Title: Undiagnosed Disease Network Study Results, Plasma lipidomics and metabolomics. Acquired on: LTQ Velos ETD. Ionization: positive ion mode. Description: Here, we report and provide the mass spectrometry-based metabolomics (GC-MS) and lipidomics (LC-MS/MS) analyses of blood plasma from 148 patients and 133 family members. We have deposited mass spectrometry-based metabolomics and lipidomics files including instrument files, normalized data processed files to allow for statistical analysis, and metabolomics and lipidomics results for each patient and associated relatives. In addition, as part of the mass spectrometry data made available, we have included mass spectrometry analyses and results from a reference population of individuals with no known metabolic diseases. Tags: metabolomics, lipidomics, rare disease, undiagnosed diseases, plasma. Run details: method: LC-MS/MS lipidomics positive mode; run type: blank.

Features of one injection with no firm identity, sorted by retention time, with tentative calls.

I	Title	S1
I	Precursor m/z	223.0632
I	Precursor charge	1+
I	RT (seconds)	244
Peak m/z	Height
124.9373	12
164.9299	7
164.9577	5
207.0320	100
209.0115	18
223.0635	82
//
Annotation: Reads as siloxane background ion.

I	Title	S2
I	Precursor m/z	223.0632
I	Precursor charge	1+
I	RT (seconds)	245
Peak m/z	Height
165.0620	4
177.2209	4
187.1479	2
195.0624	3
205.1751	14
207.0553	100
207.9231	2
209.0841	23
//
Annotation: Reads as siloxane background ion. This scan alone may not settle the call.

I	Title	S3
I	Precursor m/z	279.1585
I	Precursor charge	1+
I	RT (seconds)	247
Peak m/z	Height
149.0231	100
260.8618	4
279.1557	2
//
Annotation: C16H23O4+; most likely C16H22O4 as [M+H]+. No structure assigned. Likely class: Benzene and substituted derivatives.
Fragment ions: 149.0231: C8H5O3+; 279.1557: C16H23O4+ precursor
Candidates for C16H22O4 [M+H]+, with the chance of each: Diisobutyl phthalate, CC(C)COC(=O)c1ccccc1C(=O)OCC(C)C, p=26%; Octyl hydrogen phthalate, CCCCCCCCOC(=O)c1ccccc1C(=O)O, p=7%; Dibutyl phthalate, CCCCOC(=O)c1ccccc1C(=O)OCCCC, p=6%; something else, p=61%

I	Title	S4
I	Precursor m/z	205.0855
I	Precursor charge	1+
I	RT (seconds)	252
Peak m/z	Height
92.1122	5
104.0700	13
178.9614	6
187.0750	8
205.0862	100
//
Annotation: Tentative composition C12H13O3+.

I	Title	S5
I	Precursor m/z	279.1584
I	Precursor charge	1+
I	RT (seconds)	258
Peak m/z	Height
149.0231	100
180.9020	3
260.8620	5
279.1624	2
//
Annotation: C16H23O4+; most likely C16H22O4 as [M+H]+. No structure assigned.
Fragment ions: 149.0231: C8H5O3+
Candidates for C16H22O4 [M+H]+, with the chance of each: Diisobutyl phthalate, CC(C)COC(=O)c1ccccc1C(=O)OCC(C)C, p=26%; Dibutyl phthalate, CCCCOC(=O)c1ccccc1C(=O)OCCCC, p=7%; Octyl hydrogen phthalate, CCCCCCCCOC(=O)c1ccccc1C(=O)O, p=7%; something else, p=60%

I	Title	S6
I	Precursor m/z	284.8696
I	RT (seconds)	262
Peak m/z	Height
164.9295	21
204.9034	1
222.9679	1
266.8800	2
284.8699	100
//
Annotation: Reads as inorganic or metal-containing ion.

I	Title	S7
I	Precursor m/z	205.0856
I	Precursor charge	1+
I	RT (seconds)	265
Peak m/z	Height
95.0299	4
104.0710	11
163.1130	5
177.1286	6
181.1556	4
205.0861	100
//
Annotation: Tentative composition C12H13O3+. This scan alone may not settle the call.

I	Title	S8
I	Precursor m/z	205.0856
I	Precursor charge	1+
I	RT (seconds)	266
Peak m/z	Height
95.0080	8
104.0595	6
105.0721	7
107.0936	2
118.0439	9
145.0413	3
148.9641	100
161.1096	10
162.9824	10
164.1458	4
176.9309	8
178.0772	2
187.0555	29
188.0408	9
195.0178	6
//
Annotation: Tentative composition C12H13O3+. This scan alone may not settle the call. Much of the strong signal is not assigned to this ion.

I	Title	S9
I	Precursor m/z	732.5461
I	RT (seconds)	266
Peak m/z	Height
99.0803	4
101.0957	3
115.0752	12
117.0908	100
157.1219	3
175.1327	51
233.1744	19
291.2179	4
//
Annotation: Likely PPG (12), CC(O)COC(C)COC(C)COC(C)COC(C)COC(C)COC(C)COC(C)COC(C)COC(C)COC(C)COC(C)CO (C36H74O13, [M+NH4]+).
Fragment ions: 115.0752: C6H11O2+; 117.0908: C6H13O2+; 175.1327: C9H19O3+; 233.1744: C12H25O4+
Candidates for C36H74O13 [M+NH4]+, with the chance of each: PPG (12), CC(O)COC(C)COC(C)COC(C)COC(C)COC(C)COC(C)COC(C)COC(C)COC(C)COC(C)COC(C)CO, p=89%; something else, p=11%

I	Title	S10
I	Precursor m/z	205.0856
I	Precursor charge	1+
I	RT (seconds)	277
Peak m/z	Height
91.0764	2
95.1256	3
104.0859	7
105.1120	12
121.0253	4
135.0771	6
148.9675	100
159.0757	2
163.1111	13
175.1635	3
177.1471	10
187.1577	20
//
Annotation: Tentative composition C12H13O3+. May be an in-source fragment. Much of the strong signal is not assigned to this ion.

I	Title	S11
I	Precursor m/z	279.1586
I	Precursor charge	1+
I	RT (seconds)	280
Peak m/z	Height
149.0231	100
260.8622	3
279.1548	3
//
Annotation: C16H23O4+; most likely C16H22O4 as [M+H]+. No structure assigned.
Fragment ions: 149.0231: C8H5O3+
Candidates for C16H22O4 [M+H]+, with the chance of each: Octyl hydrogen phthalate, CCCCCCCCOC(=O)c1ccccc1C(=O)O, p=25%; Dibutyl phthalate, CCCCOC(=O)c1ccccc1C(=O)OCCCC, p=7%; Diisobutyl phthalate, CC(C)COC(=O)c1ccccc1C(=O)OCC(C)C, p=6%; something else, p=62%

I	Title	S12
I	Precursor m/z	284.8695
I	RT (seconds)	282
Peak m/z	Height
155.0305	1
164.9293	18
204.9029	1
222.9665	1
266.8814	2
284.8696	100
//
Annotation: Reads as inorganic or metal-containing ion.

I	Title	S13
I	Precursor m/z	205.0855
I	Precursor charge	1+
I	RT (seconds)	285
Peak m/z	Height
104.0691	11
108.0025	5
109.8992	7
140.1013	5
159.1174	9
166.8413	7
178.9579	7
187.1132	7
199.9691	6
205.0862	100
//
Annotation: Tentative composition C12H13O3+. This scan alone may not settle the call.

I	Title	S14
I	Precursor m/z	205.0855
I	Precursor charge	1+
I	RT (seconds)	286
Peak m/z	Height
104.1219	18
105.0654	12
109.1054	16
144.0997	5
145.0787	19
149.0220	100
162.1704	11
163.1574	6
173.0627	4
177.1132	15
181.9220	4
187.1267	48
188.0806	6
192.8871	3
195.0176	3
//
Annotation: The ion is C12H13O3+. This scan alone may not settle the call. Much of the strong signal is not assigned to this ion.

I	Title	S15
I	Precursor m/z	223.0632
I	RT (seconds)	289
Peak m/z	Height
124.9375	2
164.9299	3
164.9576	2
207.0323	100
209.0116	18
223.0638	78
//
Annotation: Reads as siloxane background ion.

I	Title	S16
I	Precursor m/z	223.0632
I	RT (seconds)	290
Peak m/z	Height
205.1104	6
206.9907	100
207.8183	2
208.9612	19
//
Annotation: Reads as siloxane background ion. This scan alone may not settle the call.

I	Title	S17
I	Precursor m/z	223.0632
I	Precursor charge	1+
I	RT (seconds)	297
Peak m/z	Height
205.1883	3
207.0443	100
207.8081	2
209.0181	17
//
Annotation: Reads as siloxane background ion. This scan alone may not settle the call.

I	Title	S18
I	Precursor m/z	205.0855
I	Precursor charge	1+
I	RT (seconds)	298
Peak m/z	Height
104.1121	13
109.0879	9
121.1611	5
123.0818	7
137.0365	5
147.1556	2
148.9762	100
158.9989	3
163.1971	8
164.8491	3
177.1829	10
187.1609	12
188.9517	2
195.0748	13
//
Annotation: Tentative composition C12H13O3+. This scan alone may not settle the call. Much of the strong signal is not assigned to this ion.

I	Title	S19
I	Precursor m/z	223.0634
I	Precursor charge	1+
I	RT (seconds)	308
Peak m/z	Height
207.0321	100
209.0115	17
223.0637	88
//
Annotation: Reads as siloxane background ion.
